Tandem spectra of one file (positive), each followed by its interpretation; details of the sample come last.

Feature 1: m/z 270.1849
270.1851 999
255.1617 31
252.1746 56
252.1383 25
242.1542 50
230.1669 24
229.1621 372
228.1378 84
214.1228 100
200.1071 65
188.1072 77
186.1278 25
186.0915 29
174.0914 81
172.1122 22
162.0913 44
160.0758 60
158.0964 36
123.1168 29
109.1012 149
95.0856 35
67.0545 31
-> Ion formula probably C18H24NO+. tR 210 s.
Peak assignments: 67.0545 = C5H7+; 95.0856 = C7H11+ loss of C11H13NO; 109.1012 = C8H13+ loss of C10H11NO; 123.1168 = C9H15+ loss of C9H9NO; 158.0964 = C11H12N+ loss of C7H12O; 160.0758 = C10H10NO+ loss of C8H14; 162.0913 = C10H12NO+ loss of C8H12; 172.1122 = C12H14N+ loss of C6H10O; 174.0914 = C11H12NO+ loss of C7H12; 186.0915 = C12H12NO+ loss of C6H12; 186.1278 = C13H16N+ loss of C5H8O; 188.1072 = C12H14NO+ loss of C6H10; 200.1071 = C13H14NO+ loss of C5H10; 214.1228 = C14H16NO+ loss of C4H8; 228.1378 = C15H18NO+ loss of C3H6; 242.1542 = C16H20NO+ loss of C2H4; 252.1746 = C18H22N+ loss of H2O; 270.1851 = precursor

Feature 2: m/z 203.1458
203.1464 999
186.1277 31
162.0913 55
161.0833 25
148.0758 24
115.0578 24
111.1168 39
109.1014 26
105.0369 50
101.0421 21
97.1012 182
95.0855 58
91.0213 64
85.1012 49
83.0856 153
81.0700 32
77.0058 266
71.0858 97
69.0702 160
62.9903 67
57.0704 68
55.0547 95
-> Likely formula C11H22OS ([M+H]+, ion C11H23OS+). tR 222 s.
Peak assignments: 55.0547 = C4H7+ loss of C7H16OS; 57.0704 = C4H9+ loss of C7H14OS; 62.9903 = CH3OS+ loss of C10H20; 69.0702 = C5H9+ loss of C6H14OS; 71.0858 = C5H11+ loss of C6H12OS; 77.0058 = C2H5OS+ loss of C9H18; 81.0700 = C6H9+ loss of C5H14OS; 83.0856 = C6H11+ loss of C5H12OS; 85.1012 = C6H13+ loss of C5H10OS; 91.0213 = C3H7OS+ loss of C8H16; 95.0855 = C7H11+ loss of C4H12OS; 97.1012 = C7H13+ loss of C4H10OS; 101.0421 = C5H9S+ loss of C6H14O; 105.0369 = C4H9OS+ loss of C7H14; 109.1014 = C8H13+ loss of C3H10OS; 111.1168 = C8H15+ loss of C3H8OS; 115.0578 = C6H11S+ loss of C5H12O; 203.1464 = precursor

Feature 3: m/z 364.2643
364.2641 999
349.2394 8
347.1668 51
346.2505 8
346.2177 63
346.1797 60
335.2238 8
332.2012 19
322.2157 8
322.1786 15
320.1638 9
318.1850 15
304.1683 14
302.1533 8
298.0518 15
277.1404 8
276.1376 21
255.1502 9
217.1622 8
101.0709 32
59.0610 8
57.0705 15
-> Ion formula probably C25H34NO+. A better scan would help confirm this. tR 214 s.

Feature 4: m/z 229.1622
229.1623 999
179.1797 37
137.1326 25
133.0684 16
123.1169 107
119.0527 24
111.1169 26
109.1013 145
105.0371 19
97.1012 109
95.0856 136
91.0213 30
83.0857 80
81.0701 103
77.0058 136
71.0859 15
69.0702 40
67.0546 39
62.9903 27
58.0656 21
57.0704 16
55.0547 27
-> Likely formula C13H24OS ([M+H]+, ion C13H25OS+). tR 225 s.
Peak assignments: 55.0547 = C4H7+ loss of C9H18OS; 57.0704 = C4H9+ loss of C9H16OS; 62.9903 = CH3OS+ loss of C12H22; 67.0546 = C5H7+ loss of C8H18OS; 69.0702 = C5H9+ loss of C8H16OS; 71.0859 = C5H11+ loss of C8H14OS; 77.0058 = C2H5OS+ loss of C11H20; 81.0701 = C6H9+ loss of C7H16OS; 83.0857 = C6H11+ loss of C7H14OS; 91.0213 = C3H7OS+ loss of C10H18; 95.0856 = C7H11+ loss of C6H14OS; 97.1012 = C7H13+ loss of C6H12OS; 105.0371 = C4H9OS+ loss of C9H16; 109.1013 = C8H13+ loss of C5H12OS; 111.1169 = C8H15+ loss of C5H10OS; 119.0527 = C5H11OS+ loss of C8H14; 123.1169 = C9H15+ loss of C4H10OS; 133.0684 = C6H13OS+ loss of C7H12; 137.1326 = C10H17+ loss of C3H8OS; 179.1797 = C13H23+ loss of H2OS; 229.1623 = precursor

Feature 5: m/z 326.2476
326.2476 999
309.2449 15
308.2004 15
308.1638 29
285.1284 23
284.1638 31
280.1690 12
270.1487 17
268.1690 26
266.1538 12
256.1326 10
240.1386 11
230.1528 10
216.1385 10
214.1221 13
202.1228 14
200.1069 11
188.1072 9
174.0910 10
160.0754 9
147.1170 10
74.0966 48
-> Ion formula probably C22H32NO+. tR 216 s.
Peak assignments: 74.0966 = C4H12N+; 147.1170 = C11H15+ loss of C11H17NO; 160.0754 = C10H10NO+ loss of C12H22; 174.0910 = C11H12NO+ loss of C11H20; 188.1072 = C12H14NO+ loss of C10H18; 200.1069 = C13H14NO+ loss of C9H18; 202.1228 = C13H16NO+ loss of C9H16; 214.1221 = C14H16NO+ loss of C8H16; 216.1385 = C14H18NO+ loss of C8H14; 240.1386 = C16H18NO+ loss of C6H14; 268.1690 = C18H22NO+ loss of C4H10; 309.2449 = C22H31N+•; 326.2476 = precursor

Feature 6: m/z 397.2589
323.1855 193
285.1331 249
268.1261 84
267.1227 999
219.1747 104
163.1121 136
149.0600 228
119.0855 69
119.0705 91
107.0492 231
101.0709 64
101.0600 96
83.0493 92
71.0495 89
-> [M+H]+ of C22H36O6, probably CC(C)(C)c1cc(CCC(=O)OCC(CO)(CO)CO)cc(C(C)(C)C)c1O. Likely class: Fatty Acyls. tR 223 s.
Peak assignments: 71.0495 = C4H7O+; 83.0493 = C5H7O+; 101.0600 = C5H9O2+; 107.0492 = C7H7O+ hydroxybenzyl; 119.0705 = C5H11O3+ (*CC(CO)(CO)CO); 119.0855 = C9H11+; 149.0600 = C9H9O2+; 163.1121 = C11H15O+; 219.1747 = C15H23O+ (*Cc1cc(C(C)(C)C)c(O)c(C(C)(C)C)c1); 267.1227 = C14H19O5+ loss of C8H18O; 285.1331 = C14H21O6+ loss of C8H16; 323.1855 = C18H27O5+ loss of C4H10O
Chance of each structure for C22H36O6 [M+H]+: CC(C)(C)c1cc(CCC(=O)OCC(CO)(CO)CO)cc(C(C)(C)C)c1O 71%; CC(C)(C)c1cc(CCC(=O)C(O)C(CO)(CO)CO)cc(C(C)(C)C)c1O 3%; other 26%

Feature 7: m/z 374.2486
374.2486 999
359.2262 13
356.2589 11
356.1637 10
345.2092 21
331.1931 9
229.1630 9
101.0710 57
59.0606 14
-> Low-mass fragments fit 101.0710 C4H9N2O+, 59.0606 C2H7N2+. tR 212 s.

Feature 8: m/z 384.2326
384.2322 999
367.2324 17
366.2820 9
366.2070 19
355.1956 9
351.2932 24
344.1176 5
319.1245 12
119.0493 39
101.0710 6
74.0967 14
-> Low-mass fragments fit 101.0710 C4H9N2O+, 74.0967 C4H12N+. tR 219 s.

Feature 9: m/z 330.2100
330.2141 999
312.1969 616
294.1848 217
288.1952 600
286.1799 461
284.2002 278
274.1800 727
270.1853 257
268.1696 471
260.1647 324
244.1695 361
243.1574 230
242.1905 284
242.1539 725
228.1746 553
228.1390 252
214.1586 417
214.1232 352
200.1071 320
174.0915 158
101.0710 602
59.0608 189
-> Low-mass fragments fit 101.0710 C4H9N2O+, 59.0608 C2H7N2+. tR 213 s.

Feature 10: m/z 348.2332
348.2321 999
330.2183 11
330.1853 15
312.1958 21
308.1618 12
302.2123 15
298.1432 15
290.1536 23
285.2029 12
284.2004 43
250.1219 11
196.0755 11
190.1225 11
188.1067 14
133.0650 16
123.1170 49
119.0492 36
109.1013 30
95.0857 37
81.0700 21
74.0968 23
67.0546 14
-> Ion formula probably C24H30NO+. A better scan would help confirm this. tR 222 s.
Peak assignments: 67.0546 = C5H7+; 74.0968 = C4H12N+; 81.0700 = C6H9+; 95.0857 = C7H11+; 109.1013 = C8H13+; 119.0492 = C8H7O+; 123.1170 = C9H15+; 133.0650 = C9H9O+; 188.1067 = C12H14NO+ loss of C12H16; 190.1225 = C12H16NO+ loss of C12H14; 196.0755 = C13H10NO+ loss of C11H20; 250.1219 = C17H16NO+ loss of C7H14; 284.2004 = C19H26NO+ loss of C5H4; 290.1536 = C20H20NO+ loss of C4H10; 348.2321 = precursor

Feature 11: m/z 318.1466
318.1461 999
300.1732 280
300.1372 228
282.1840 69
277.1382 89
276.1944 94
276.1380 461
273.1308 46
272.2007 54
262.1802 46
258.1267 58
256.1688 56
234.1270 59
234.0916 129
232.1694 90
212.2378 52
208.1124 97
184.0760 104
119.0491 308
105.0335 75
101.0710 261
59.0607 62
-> Losses from the precursor: H2O to 300.1372, C2H4O2 to 258.1267. Low-mass fragments fit 101.0710 C4H9N2O+, 59.0607 C2H7N2+. tR 216 s.

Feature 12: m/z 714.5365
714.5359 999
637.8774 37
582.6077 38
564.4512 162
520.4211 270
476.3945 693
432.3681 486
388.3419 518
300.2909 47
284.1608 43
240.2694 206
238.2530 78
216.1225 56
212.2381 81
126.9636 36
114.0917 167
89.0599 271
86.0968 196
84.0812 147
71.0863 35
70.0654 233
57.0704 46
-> Ion formula probably C36H76NO12+. tR 220 s.
Peak assignments: 57.0704 = C4H9+; 70.0654 = C4H8N+; 71.0863 = C5H11+; 84.0812 = C5H10N+; 86.0968 = C5H12N+; 89.0599 = C4H9O2+; 114.0917 = C6H12NO+; 212.2381 = C14H30N+; 216.1225 = C10H18NO4+; 238.2530 = C16H32N+; 240.2694 = C16H34N+; 300.2909 = C18H38NO2+; 388.3419 = C22H46NO4+; 432.3681 = C24H50NO5+; 476.3945 = C26H54NO6+; 520.4211 = C28H58NO7+ loss of C8H18O5; 714.5359 = precursor
Chance of each structure for C36H75NO12 [M+H]+: CCCCCCCCCCCCN(CCOCCOCCOCCOCCOCCO)CCOCCOCCOCCOCCOCCO (in silico) 16%; other 84%

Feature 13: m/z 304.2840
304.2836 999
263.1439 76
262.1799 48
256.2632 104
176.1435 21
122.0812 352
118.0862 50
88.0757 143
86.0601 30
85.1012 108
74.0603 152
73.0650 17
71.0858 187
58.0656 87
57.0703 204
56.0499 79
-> Likely formula C17H37NO3 ([M+H]+, ion C17H38NO3+). tR 215 s.
Peak assignments: 56.0499 = C3H6N+; 57.0703 = C4H9+; 58.0656 = C3H8N+; 71.0858 = C5H11+; 73.0650 = C4H9O+; 74.0603 = C3H8NO+; 85.1012 = C6H13+; 86.0601 = C4H8NO+; 88.0757 = C4H10NO+; 118.0862 = C5H12NO2+ loss of C12H26O; 122.0812 = C4H12NO3+ loss of C13H26; 256.2632 = C16H34NO+ loss of CH4O2; 304.2836 = precursor
Chance of each structure for C17H37NO3 [M+H]+: N,N-bis(2-hydroxyethyl)tridecan-1-amine oxide, CCCCCCCCCCCCC[N+]([O-])(CCO)CCO 49%; other 51%

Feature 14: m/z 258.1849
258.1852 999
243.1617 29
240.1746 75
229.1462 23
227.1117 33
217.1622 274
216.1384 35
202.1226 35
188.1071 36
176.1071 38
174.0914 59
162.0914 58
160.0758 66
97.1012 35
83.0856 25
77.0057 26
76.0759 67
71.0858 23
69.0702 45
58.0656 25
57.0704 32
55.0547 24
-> Ion formula probably C17H24NO+. tR 222 s.
Peak assignments: 55.0547 = C4H7+; 57.0704 = C4H9+; 58.0656 = C3H8N+; 69.0702 = C5H9+ loss of C12H15NO; 71.0858 = C5H11+ loss of C12H13NO; 76.0759 = C3H10NO+ loss of C14H14; 83.0856 = C6H11+ loss of C11H13NO; 97.1012 = C7H13+ loss of C10H11NO; 160.0758 = C10H10NO+ loss of C7H14; 162.0914 = C10H12NO+ loss of C7H12; 174.0914 = C11H12NO+ loss of C6H12; 176.1071 = C11H14NO+ loss of C6H10; 188.1071 = C12H14NO+ loss of C5H10; 202.1226 = C13H16NO+ loss of C4H8; 216.1384 = C14H18NO+ loss of C3H6; 240.1746 = C17H22N+ loss of H2O; 243.1617 = C16H21NO+•; 258.1852 = precursor

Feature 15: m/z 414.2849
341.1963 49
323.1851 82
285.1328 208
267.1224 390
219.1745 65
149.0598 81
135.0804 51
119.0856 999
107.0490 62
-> Tentatively CC(C)(C)c1cc(CCC(=O)OCC(CO)(CO)CO)cc(C(C)(C)C)c1O (C22H36O6, [M+NH4]+). tR 223 s.
Peak assignments: 107.0490 = C7H7O+; 119.0856 = C9H11+; 135.0804 = C9H11O+; 149.0598 = C9H9O2+; 219.1745 = C15H23O+ loss of C7H17NO5; 285.1328 = C14H21O6+ loss of C8H19N; 341.1963 = C18H29O6+ loss of C4H11N
Chance of each structure for C22H36O6 [M+NH4]+: CC(C)(C)c1cc(CCC(=O)OCC(CO)(CO)CO)cc(C(C)(C)C)c1O 64%; other 36%

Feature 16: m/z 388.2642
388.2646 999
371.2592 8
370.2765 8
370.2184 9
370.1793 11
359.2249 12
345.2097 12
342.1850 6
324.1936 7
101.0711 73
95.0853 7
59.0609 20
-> Ion formula probably C27H34NO+. This ion alone may not settle the call. tR 224 s.

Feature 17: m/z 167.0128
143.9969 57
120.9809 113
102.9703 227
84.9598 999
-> Reads as calcium adduct ion (CaC5H7N2O2+). tR 216 s.

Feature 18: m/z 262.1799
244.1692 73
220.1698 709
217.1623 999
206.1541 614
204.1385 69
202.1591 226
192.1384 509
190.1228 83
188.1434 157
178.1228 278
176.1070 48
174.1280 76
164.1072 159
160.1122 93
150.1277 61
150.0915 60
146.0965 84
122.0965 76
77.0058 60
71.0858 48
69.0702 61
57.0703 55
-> Likely formula C16H23NO2 ([M+H]+, ion C16H24NO2+). tR 220 s.
Peak assignments: 57.0703 = C4H9+; 69.0702 = C5H9+ loss of C11H15NO2; 71.0858 = C5H11+ loss of C11H13NO2; 122.0965 = C8H12N+ loss of C8H12O2; 146.0965 = C10H12N+ loss of C6H12O2; 150.0915 = C9H12NO+ loss of C7H12O; 150.1277 = C10H16N+ loss of C6H8O2; 160.1122 = C11H14N+ loss of C5H10O2; 164.1072 = C10H14NO+ loss of C6H10O; 174.1280 = C12H16N+ loss of C4H8O2; 176.1070 = C11H14NO+ loss of C5H10O; 178.1228 = C11H16NO+ loss of C5H8O; 188.1434 = C13H18N+ loss of C3H6O2; 190.1228 = C12H16NO+ loss of C4H8O; 192.1384 = C12H18NO+ loss of C4H6O; 202.1591 = C14H20N+ loss of C2H4O2; 204.1385 = C13H18NO+ loss of C3H6O; 206.1541 = C13H20NO+ loss of C3H4O; 220.1698 = C14H22NO+ loss of C2H2O; 244.1692 = C16H22NO+ loss of H2O

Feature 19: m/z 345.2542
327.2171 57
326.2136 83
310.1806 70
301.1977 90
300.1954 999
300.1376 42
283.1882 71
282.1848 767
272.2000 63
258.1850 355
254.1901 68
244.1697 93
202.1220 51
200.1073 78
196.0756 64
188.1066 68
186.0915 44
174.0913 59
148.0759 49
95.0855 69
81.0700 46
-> Ion formula probably C21H33N2O2+. tR 219 s.
Peak assignments: 81.0700 = C6H9+; 95.0855 = C7H11+; 148.0759 = C9H10NO+ loss of C12H23NO; 174.0913 = C11H12NO+ loss of C10H21NO; 186.0915 = C12H12NO+ loss of C9H21NO; 188.1066 = C12H14NO+ loss of C9H19NO; 200.1073 = C13H14NO+ loss of C8H19NO; 202.1220 = C13H16NO+ loss of C8H17NO; 244.1697 = C16H22NO+ loss of C5H11NO; 254.1901 = C18H24N+ loss of C3H9NO2; 258.1850 = C17H24NO+ loss of C4H9NO; 272.2000 = C18H26NO+ loss of C3H7NO; 282.1848 = C19H24NO+ loss of C2H9NO; 300.1954 = C19H26NO2+ loss of C2H7N

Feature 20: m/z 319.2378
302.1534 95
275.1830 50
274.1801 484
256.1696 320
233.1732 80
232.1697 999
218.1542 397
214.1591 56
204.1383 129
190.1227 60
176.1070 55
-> Ion formula probably C19H31N2O2+. tR 208 s.
Peak assignments: 176.1070 = C11H14NO+ loss of C8H17NO; 190.1227 = C12H16NO+ loss of C7H15NO; 204.1383 = C13H18NO+ loss of C6H13NO; 214.1591 = C15H20N+ loss of C4H11NO2; 218.1542 = C14H20NO+ loss of C5H11NO; 232.1697 = C15H22NO+ loss of C4H9NO; 256.1696 = C17H22NO+ loss of C2H9NO; 274.1801 = C17H24NO2+ loss of C2H7N

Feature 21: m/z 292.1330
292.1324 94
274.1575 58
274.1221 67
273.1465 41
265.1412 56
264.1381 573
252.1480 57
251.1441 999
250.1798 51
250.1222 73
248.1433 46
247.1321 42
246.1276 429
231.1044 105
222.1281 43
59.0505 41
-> Likely metal adduct ion. tR 213 s.

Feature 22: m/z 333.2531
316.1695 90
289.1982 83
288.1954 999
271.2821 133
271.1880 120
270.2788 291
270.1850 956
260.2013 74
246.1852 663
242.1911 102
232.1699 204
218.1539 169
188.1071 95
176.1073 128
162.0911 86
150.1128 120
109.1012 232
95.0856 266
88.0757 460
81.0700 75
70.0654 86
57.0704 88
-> Candidate ion formulas, none certain: C20H33N2O2+ 0.41. Losses from the precursor: C2H7N to 288.1954, C3H9NO2 to 242.1911. Low-mass fragments fit 109.1012 C8H13+, 95.0856 C7H11+, 88.0757 C4H10NO+, 81.0700 C6H9+, 70.0654 C4H8N+, 57.0704 C4H9+. tR 217 s.

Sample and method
Source given for the study: environmental samples
MS platform: Q Exactive
Preparation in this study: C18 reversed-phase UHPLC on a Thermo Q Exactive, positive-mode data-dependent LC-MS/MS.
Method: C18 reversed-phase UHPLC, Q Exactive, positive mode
Project: EMP 500 Metabolomics
Keywords: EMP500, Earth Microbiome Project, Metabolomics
